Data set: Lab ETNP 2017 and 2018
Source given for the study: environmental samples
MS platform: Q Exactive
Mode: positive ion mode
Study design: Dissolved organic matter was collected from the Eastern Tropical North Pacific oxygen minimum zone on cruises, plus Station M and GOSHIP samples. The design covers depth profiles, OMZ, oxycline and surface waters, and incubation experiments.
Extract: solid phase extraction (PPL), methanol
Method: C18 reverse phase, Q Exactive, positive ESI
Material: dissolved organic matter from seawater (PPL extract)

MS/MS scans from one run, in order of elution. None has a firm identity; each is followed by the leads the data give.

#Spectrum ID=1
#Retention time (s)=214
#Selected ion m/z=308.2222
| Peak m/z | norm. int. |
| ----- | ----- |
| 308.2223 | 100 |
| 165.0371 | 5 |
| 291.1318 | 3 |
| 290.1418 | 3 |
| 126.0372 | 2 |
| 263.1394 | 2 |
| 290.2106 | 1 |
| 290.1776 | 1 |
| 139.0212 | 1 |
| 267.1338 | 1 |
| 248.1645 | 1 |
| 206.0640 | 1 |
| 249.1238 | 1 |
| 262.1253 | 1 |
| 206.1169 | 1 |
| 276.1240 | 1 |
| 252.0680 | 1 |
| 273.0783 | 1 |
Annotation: Fragment formulas: 248.1645 C15H22NO2+, 206.1169 C12H16NO2+. C18H30NO3+; most likely C18H29NO3 as [M+H]+. No structure assigned.

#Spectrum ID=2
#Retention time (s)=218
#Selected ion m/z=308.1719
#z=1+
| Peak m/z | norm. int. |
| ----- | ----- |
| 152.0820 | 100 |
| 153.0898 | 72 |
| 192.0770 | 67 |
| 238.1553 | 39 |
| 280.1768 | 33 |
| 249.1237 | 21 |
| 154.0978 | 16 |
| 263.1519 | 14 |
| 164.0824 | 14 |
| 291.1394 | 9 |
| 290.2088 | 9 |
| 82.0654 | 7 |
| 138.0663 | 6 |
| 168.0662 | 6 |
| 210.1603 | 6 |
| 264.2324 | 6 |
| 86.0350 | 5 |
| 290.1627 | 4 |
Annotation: Main product ions: 280.1768 C13H22N5O2+, 249.1237 C13H17N2O3+, 238.1553 C12H20N3O2+, 192.0770 C9H10N3O2+, 154.0978 C7H12N3O+, 152.0820 C7H10N3O+. C14H22N5O3+; most likely C14H21N5O3 as [M+H]+. No structure assigned. Estimated probability 0.77.

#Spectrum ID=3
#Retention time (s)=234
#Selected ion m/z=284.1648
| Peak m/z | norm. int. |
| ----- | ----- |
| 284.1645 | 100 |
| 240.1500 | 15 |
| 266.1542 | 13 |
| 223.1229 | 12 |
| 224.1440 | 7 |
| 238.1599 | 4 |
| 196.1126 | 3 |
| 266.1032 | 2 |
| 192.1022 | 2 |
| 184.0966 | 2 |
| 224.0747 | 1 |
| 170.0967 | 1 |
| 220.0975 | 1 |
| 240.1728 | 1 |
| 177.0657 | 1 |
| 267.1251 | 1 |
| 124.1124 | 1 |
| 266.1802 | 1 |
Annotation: Peaks explained: 266.1542 C18H20NO+, 224.1440 C16H18N+. Ion formula C18H22NO2+; adduct and structure open.

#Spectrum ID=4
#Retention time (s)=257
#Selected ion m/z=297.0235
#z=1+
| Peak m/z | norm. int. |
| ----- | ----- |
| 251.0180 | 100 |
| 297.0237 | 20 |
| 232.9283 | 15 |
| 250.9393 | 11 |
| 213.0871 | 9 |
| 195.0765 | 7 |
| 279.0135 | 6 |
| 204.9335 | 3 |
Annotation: Ranked ion formulas (unconfirmed): C12H14BrN2O2+ (score 0.61, explains 34%); C12H9O9+ (score 0.38, explains 28%). Top candidate: [M+H]+ of C12H13BrN2O2. Precursor loses CH2O2 to 251.0180.

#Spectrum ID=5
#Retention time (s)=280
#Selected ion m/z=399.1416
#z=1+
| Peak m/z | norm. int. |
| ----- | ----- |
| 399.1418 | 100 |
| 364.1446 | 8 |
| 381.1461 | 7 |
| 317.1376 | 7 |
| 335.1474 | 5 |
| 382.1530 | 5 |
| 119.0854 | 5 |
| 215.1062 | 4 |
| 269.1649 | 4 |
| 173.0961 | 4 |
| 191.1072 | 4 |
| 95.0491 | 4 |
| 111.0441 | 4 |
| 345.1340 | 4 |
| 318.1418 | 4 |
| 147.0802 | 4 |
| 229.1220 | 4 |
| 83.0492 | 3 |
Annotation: Assigned ions: 317.1376 C18H21O5+, 215.1062 C14H15O2+, 173.0961 C12H13O+, 119.0854 C9H11+. Best ion formula, uncertain: C20H24NaO7+. Estimated probability 0.84.

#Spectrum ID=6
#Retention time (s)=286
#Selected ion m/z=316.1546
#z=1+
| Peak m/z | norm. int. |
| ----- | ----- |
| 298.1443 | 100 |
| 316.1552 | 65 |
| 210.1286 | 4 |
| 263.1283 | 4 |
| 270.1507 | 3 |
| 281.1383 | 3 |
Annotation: C18H22NO4+; most likely C18H21NO4 as [M+H]+. No structure assigned. Estimated probability 0.90.
Structure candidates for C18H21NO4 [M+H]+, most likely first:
- oxycodone, COc1ccc2c3c1OC1C(=O)CCC4(O)C(C2)N(C)CCC314, p=43%
- none of these, p=57%

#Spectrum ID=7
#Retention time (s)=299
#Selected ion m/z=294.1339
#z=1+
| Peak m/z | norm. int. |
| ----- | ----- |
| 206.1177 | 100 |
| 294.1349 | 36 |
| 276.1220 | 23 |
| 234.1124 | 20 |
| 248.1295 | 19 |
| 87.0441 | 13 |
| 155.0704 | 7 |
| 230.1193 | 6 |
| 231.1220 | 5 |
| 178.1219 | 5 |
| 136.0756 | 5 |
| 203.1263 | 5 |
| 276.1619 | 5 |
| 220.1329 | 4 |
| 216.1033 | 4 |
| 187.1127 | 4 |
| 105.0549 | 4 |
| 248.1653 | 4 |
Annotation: Fragment formulas: 234.1124 C13H16NO3+, 206.1177 C12H16NO2+, 87.0441 C4H7O2+. C15H20NO5+; most likely C15H19NO5 as [M+H]+. No structure assigned. Estimated probability 0.83.

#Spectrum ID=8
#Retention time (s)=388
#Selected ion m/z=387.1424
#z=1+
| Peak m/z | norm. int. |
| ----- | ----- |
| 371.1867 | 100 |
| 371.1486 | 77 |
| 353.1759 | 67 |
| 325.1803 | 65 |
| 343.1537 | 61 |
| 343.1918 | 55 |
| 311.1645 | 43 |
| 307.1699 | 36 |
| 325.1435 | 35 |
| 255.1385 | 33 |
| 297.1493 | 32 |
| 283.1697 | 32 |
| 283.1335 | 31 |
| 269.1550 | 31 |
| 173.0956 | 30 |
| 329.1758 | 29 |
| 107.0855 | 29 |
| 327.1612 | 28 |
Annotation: Precursor loses CO2 to 343.1537. Low-mass fragments fit 107.0855 C8H11+.

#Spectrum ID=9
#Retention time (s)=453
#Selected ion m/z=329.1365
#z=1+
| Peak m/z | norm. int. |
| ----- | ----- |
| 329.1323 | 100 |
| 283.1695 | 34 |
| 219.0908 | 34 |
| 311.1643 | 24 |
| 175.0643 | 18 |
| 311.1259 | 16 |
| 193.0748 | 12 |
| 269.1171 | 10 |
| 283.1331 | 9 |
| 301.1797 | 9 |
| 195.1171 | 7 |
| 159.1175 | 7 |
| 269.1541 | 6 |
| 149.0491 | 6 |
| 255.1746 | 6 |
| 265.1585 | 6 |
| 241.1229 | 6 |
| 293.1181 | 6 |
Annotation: Precursor loses H2O to 311.1259. Low-mass fragments fit 159.1175 C12H15+.

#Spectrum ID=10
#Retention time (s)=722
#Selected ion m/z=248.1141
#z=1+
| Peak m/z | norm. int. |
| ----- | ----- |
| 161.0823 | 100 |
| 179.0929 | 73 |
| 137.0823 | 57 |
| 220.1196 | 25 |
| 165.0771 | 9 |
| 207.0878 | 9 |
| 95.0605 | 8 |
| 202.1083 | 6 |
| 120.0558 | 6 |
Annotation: Assigned ions: 220.1196 C10H14N5O+, 179.0929 C8H11N4O+, 161.0823 C8H9N4+, 137.0823 C6H9N4+. Best ion formula, uncertain: C11H14N5O2+. Estimated probability 0.61.
